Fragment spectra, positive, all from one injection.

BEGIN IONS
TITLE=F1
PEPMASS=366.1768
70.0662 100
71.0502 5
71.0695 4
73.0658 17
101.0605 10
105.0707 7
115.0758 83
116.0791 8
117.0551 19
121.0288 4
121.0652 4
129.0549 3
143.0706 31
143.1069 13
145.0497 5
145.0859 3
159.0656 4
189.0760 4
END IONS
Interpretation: Formula candidates: C15H28NO9+ (93% of fragment height). If C15H28NO9+: assigned ions: 189.0760 C8H13O5+, 145.0497 C6H9O4+, 143.1069 C8H15O2+, 121.0652 C8H9O+, 117.0551 C5H9O3+, 115.0758 C6H11O2+, 105.0707 C8H9+, 101.0605 C5H9O2+, 73.0658 C4H9O+, 71.0502 C4H7O+. Observed at 386 s.

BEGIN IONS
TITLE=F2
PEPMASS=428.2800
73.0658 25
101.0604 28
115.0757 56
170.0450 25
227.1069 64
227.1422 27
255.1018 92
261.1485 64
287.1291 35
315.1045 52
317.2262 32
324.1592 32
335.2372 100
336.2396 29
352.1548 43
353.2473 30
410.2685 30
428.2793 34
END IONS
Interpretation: [M+H-2H2O]+ of C26H41NO6; a weak lead is 7-oxo-glycodeoxycholate, CC(CCC(=O)NCC(=O)O)C1CCC2C3C(=O)CC4CC(O)CCC4(C)C3CC(O)C12C or something close to it. Estimated probability 0.50. Observed at 386 s.
Peaks: 73.0658: C4H9O+; 101.0604: C5H9O2+; 115.0757: C6H11O2+; 170.0450: C7H8NO4+; 227.1069: C15H15O2+; 255.1018: C16H15O3+ loss of C10H23NO; 261.1485: C16H21O3+ loss of C10H17NO; 287.1291: C17H19O4+ loss of C9H19N; 317.2262: C24H29+ loss of C2H9NO4; 335.2372: C24H31O+ loss of C2H7NO3; 353.2473: C24H33O2+ loss of C2H5NO2; 410.2685: C26H36NO3+ loss of H2O; 428.2793: C26H38NO4+ (precursor)

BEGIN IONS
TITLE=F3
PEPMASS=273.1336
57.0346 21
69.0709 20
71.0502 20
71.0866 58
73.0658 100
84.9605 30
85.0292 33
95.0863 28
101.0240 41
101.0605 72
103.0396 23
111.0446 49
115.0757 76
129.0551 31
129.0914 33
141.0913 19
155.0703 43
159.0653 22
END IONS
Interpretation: Tentative composition C13H21O6+. Estimated probability 0.53. Observed at 388 s.
Peaks: 57.0346: C3H5O+; 69.0709: C5H9+; 71.0502: C4H7O+; 71.0866: C5H11+; 73.0658: C4H9O+; 85.0292: C4H5O2+ loss of C9H16O4; 95.0863: C7H11+ loss of C6H10O6; 101.0240: C4H5O3+ loss of C9H16O3; 101.0605: C5H9O2+ loss of C8H12O4; 103.0396: C4H7O3+ loss of C9H14O3; 111.0446: C6H7O2+ loss of C7H14O4; 115.0757: C6H11O2+ loss of C7H10O4; 129.0551: C6H9O3+ loss of C7H12O3; 129.0914: C7H13O2+ loss of C6H8O4; 141.0913: C8H13O2+ loss of C5H8O4; 155.0703: C8H11O3+ loss of C5H10O3; 159.0653: C7H11O4+ loss of C6H10O2

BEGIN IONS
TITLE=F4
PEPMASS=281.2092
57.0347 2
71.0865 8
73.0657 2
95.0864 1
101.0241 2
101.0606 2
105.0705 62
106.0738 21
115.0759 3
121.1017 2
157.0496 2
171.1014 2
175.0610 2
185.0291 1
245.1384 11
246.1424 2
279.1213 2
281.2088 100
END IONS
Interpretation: Small ions: 71.0865 C5H11+. Observed at 389 s.

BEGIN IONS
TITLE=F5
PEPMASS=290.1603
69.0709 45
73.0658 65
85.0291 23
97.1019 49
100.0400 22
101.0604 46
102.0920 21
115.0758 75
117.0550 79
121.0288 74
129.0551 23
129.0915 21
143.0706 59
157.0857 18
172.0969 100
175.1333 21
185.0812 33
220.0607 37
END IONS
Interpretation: Tentative composition C13H24NO6+. Estimated probability 0.59. Observed at 389 s.
Peaks: 69.0709: C5H9+; 73.0658: C4H9O+; 85.0291: C4H5O2+; 97.1019: C7H13+ loss of C6H11NO6; 100.0400: C4H6NO2+ loss of C9H18O4; 101.0604: C5H9O2+ loss of C8H15NO4; 102.0920: C5H12NO+ loss of C8H12O5; 115.0758: C6H11O2+ loss of C7H13NO4; 117.0550: C5H9O3+ loss of C8H15NO3; 121.0288: C7H5O2+ loss of C6H19NO4; 129.0551: C6H9O3+ loss of C7H15NO3; 129.0915: C7H13O2+ loss of C6H11NO4; 157.0857: C8H13O3+ loss of C5H11NO3; 172.0969: C8H14NO3+ loss of C5H10O3; 175.1333: C9H19O3+ loss of C4H5NO3; 185.0812: C9H13O4+ loss of C4H11NO2

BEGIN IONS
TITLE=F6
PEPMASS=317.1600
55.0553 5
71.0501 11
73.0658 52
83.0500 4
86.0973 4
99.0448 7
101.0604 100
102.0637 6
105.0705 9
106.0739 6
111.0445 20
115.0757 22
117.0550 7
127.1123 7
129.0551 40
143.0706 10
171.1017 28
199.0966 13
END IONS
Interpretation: Formula candidates: C15H25O7+ (86% of fragment height); C16H21N4O3+ (92% of fragment height). The first would be C15H24O7 as [M+H]+. If C15H25O7+: main product ions: 199.0966 C10H15O4+, 171.1017 C9H15O3+, 129.0551 C6H9O3+, 127.1123 C8H15O+, 117.0550 C5H9O3+, 115.0757 C6H11O2+, 111.0445 C6H7O2+, 105.0705 C8H9+, 101.0604 C5H9O2+, 99.0448 C5H7O2+, 83.0500 C5H7O+, 73.0658 C4H9O+, 71.0501 C4H7O+, 55.0553 C4H7+. Losses from the precursor: C6H10O4 to 171.1017. Observed at 390 s.

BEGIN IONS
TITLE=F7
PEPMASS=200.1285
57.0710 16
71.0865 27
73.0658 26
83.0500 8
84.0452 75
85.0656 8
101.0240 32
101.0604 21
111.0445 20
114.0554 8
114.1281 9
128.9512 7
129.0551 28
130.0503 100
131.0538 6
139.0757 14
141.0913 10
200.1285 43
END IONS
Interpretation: Losses from the precursor: C5H7NO3 to 71.0865. Small ions: 130.0503 C5H8NO3+, 114.1281 C7H16N+, 114.0554 C5H8NO2+, 101.0604 C5H9O2+, 101.0240 C4H5O3+, 85.0656 C5H9O+, 84.0452 C4H6NO+, 83.0500 C5H7O+, 73.0658 C4H9O+, 71.0865 C5H11+, 57.0710 C4H9+. Observed at 391 s.

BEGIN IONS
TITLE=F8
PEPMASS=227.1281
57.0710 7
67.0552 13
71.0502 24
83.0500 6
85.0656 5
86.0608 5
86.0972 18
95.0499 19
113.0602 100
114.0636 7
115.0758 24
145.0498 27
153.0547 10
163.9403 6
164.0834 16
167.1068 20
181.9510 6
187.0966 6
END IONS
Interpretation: Losses from the precursor: C2H4O2 to 167.1068. Small ions: 95.0499 C6H7O+, 86.0972 C5H12N+, 85.0656 C5H9O+, 83.0500 C5H7O+, 71.0502 C4H7O+, 67.0552 C5H7+, 57.0710 C4H9+. Observed at 391 s.

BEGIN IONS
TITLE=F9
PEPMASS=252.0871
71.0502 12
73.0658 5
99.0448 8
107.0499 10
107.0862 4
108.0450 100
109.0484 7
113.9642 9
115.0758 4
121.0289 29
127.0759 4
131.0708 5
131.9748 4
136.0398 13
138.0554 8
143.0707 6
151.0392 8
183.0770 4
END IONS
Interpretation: Formula candidates: C12H14NO5+ (84% of fragment height). The first would be C12H13NO5 as [M+H]+. If C12H14NO5+: main product ions: 151.0392 C8H7O3+, 138.0554 C7H8NO2+, 136.0398 C7H6NO2+, 131.0708 C6H11O3+, 127.0759 C7H11O2+, 121.0289 C7H5O2+, 108.0450 C6H6NO+, 107.0499 C7H7O+, 99.0448 C5H7O2+, 73.0658 C4H9O+, 71.0502 C4H7O+. Observed at 392 s.

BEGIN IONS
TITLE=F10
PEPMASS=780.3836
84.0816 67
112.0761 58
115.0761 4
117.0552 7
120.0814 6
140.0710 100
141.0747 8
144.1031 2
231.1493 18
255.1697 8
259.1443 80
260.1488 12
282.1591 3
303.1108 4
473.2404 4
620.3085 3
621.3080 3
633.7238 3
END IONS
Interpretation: Small ions: 120.0814 C8H10N+, 117.0552 C5H9O3+, 84.0816 C5H10N+. Observed at 393 s.

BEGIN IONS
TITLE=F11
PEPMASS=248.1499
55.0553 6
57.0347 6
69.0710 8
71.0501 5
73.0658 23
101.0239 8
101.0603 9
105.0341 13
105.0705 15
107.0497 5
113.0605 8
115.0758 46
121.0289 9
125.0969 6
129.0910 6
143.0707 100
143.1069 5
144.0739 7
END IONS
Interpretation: Tentative composition C11H22NO5+. Estimated probability 0.52. Observed at 394 s.
Peaks: 55.0553: C4H7+ loss of C7H15NO5; 57.0347: C3H5O+ loss of C8H17NO4; 69.0710: C5H9+ loss of C6H13NO5; 71.0501: C4H7O+ loss of C7H15NO4; 73.0658: C4H9O+ loss of C7H13NO4; 101.0239: C4H5O3+ loss of C7H17NO2; 101.0603: C5H9O2+ loss of C6H13NO3; 105.0341: C7H5O+ loss of C4H17NO4; 105.0705: C8H9+ loss of C3H13NO5; 107.0497: C7H7O+ loss of C4H15NO4; 113.0605: C6H9O2+ loss of C5H13NO3; 115.0758: C6H11O2+ loss of C5H11NO3; 121.0289: C7H5O2+ loss of C4H17NO3; 125.0969: C8H13O+ loss of C3H9NO4; 129.0910: C7H13O2+ loss of C4H9NO3; 143.1069: C8H15O2+ loss of C3H7NO3

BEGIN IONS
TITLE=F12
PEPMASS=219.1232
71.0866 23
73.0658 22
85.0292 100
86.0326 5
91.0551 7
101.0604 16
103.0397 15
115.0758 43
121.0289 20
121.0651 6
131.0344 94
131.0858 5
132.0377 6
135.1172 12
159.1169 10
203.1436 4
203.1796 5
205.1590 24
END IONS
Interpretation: Tentative composition C10H19O5+. Estimated probability 0.69. Observed at 395 s.
Peaks: 71.0866: C5H11+ loss of C5H8O5; 73.0658: C4H9O+ loss of C6H10O4; 85.0292: C4H5O2+ loss of C6H14O3; 91.0551: C7H7+ loss of C3H12O5; 101.0604: C5H9O2+ loss of C5H10O3; 103.0397: C4H7O3+ loss of C6H12O2; 115.0758: C6H11O2+ loss of C4H8O3; 121.0289: C7H5O2+ loss of C3H14O3; 121.0651: C8H9O+ loss of C2H10O4; 131.0344: C5H7O4+ loss of C5H12O

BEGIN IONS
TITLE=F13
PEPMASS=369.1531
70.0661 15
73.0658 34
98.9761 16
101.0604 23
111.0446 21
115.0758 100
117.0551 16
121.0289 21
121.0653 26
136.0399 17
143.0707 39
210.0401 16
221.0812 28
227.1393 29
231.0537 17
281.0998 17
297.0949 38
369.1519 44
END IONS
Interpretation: Small ions: 117.0551 C5H9O3+, 101.0604 C5H9O2+, 73.0658 C4H9O+, 70.0661 C4H8N+. Observed at 396 s.

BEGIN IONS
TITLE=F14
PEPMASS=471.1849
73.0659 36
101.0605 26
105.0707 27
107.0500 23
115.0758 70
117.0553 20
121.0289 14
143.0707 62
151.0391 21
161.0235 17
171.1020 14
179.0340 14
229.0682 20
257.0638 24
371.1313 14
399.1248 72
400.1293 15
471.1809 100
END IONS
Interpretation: Small ions: 117.0553 C5H9O3+, 107.0500 C7H7O+, 105.0707 C8H9+, 101.0605 C5H9O2+, 73.0659 C4H9O+. Observed at 396 s.

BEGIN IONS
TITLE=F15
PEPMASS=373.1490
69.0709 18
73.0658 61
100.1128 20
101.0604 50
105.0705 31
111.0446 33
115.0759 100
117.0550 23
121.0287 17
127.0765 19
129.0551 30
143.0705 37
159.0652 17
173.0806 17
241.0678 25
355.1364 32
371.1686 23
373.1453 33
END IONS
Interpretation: Small ions: 127.0765 C7H11O2+, 117.0550 C5H9O3+, 105.0705 C8H9+, 101.0604 C5H9O2+, 100.1128 C6H14N+, 73.0658 C4H9O+, 69.0709 C5H9+. Observed at 397 s.

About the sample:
Species: Fusarium fujikuroi
Mass spectrometer: Q Exactive
Study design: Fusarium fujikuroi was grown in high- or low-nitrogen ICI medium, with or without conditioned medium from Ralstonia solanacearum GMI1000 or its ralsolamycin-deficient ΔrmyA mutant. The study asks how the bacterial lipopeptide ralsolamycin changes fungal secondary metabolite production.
Medium: high-nitrogen ICI medium (60 mM NH4NO3)
Material: culture extract
Treatment: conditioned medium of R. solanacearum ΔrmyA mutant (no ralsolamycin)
Project: Fusarium
Tags: Co-Culture 10% ICI 100% ICI
